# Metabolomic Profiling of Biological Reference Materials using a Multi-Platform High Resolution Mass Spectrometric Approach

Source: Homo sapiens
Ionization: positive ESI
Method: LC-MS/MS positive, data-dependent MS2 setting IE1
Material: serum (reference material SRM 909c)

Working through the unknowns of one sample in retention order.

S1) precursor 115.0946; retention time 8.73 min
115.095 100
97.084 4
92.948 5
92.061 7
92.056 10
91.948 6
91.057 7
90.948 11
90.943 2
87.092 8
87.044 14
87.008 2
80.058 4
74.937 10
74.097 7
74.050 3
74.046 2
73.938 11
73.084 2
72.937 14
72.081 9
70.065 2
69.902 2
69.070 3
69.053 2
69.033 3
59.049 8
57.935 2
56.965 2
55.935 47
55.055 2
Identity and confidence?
The ion is C6H12NO+. What was isolated is the M+1 isotope of that ion.

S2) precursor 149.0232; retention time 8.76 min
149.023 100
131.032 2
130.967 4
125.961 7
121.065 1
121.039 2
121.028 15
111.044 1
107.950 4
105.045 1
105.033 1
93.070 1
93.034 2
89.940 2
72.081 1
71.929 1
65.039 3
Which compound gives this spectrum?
Likely inorganic or metal-containing ion.

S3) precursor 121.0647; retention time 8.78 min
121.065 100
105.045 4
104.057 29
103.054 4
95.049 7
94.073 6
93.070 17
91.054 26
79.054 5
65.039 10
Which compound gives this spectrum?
The ion is C8H9O+.
Annotated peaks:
  65.039 = C5H5+ loss of C3H4O
  79.054 = C6H7+ loss of C2H2O
  91.054 = C7H7+ loss of CH2O
  93.070 = C7H9+ loss of CO
  95.049 = C6H7O+ loss of C2H2
  103.054 = C8H7+ loss of H2O
  121.065 = C8H9O+ (precursor)

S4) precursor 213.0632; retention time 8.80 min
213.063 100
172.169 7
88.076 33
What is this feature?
The ion is C10H10N2NaO2+. This ion alone may not settle the call.

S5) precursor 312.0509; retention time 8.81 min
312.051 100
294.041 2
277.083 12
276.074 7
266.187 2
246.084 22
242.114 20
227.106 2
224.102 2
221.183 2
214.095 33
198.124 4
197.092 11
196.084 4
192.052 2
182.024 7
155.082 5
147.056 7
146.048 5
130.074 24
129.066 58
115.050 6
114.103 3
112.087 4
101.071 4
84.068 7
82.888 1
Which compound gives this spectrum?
Best ion formula, uncertain: C11H15NNaO6S+. This ion alone may not settle the call. Much of the strong signal is not assigned to this ion.

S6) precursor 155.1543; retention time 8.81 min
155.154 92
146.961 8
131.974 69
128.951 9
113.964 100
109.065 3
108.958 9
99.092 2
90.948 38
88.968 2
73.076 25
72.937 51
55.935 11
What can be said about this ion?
Best ion formula, uncertain: C9H19N2+. The call may need more than this one scan. Much of the strong signal is not assigned to this ion.

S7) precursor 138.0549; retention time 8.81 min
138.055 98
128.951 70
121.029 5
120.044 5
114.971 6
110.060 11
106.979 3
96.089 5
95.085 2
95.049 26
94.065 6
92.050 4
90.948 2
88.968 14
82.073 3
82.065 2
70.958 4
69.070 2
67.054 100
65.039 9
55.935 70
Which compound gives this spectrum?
The ion is C7H8NO2+. This scan alone may not settle the call.

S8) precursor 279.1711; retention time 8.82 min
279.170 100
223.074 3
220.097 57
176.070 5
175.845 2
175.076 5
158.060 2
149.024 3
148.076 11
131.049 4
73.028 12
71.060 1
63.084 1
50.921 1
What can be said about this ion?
By mass alone: 73.028 C3H5O2+. Formula candidates: C15H23N2O3+ (score 0.33, explains 77%). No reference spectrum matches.

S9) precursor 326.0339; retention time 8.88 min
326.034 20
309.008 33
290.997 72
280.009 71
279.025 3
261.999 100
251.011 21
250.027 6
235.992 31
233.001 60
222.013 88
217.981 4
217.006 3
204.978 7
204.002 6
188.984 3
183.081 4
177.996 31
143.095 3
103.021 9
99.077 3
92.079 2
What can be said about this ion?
Likely metal adduct ion.

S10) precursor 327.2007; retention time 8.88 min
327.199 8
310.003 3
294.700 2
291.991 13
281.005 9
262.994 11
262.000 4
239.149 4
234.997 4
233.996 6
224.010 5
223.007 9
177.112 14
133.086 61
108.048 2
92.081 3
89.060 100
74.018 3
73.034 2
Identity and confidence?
heptaethylene glycol, OCCOCCOCCOCCOCCOCCOCCO; C14H30O8, [M+H]+. No standard was run. This scan alone may not settle the call.
Annotated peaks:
  89.060 = C4H9O2+ (piece *CCOCCO)
  133.086 = C6H13O3+ (piece *CCOCCOCCO)
  177.112 = C8H17O4+ (piece *CCOCCOCCOCCO)
  327.199 = C14H31O8+ (precursor)
Structure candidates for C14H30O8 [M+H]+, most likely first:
  heptaethylene glycol, OCCOCCOCCOCCOCCOCCOCCO 0.92
  none of these 0.08

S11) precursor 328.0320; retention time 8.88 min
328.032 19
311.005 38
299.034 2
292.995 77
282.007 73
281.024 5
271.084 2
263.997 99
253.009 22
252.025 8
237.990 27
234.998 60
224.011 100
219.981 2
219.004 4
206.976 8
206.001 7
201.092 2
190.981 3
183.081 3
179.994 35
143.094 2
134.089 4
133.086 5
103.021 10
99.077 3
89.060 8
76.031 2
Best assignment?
Precursor loses NH3 to 311.005, H2O + NH3 to 292.995. By mass alone: 89.060 C4H9O2+. No formula scored well. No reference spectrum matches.

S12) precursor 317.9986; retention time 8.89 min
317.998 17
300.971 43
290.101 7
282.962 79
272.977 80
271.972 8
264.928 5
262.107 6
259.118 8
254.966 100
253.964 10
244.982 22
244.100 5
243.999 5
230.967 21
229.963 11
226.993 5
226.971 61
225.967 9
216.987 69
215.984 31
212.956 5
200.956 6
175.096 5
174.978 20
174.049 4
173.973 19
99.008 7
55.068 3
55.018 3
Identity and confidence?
Likely inorganic or metal-containing ion.

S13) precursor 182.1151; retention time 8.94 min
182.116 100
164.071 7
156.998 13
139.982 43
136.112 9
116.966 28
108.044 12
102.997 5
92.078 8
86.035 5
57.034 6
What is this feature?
Best ion formula, uncertain: C8H17NNaO2+. This ion alone may not settle the call.

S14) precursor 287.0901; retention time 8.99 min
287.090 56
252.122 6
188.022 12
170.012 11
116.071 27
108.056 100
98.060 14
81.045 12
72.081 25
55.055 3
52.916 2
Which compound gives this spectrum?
By mass alone: 116.071 C5H10NO2+, 108.056 C5H6N3+, 98.060 C5H8NO+, 81.045 C4H5N2+, 72.081 C4H10N+. Formula candidates: C11H16ClN4O3+ (score 0.10, explains 96%). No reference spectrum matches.

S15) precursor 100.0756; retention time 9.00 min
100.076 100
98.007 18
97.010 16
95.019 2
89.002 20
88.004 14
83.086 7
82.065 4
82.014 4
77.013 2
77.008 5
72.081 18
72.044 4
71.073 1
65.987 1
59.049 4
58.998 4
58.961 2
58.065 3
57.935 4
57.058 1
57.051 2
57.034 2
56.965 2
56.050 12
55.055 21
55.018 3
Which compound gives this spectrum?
The ion is C5H10NO+.

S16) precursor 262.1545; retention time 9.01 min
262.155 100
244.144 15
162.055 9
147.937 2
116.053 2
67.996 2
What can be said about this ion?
C14H20N3O2+; most likely C14H19N3O2 as [M+H]+. No structure assigned.
Annotated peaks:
  162.055 = C9H8NO2+
  244.144 = C14H18N3O+ loss of H2O
  262.155 = C14H20N3O2+ (precursor)
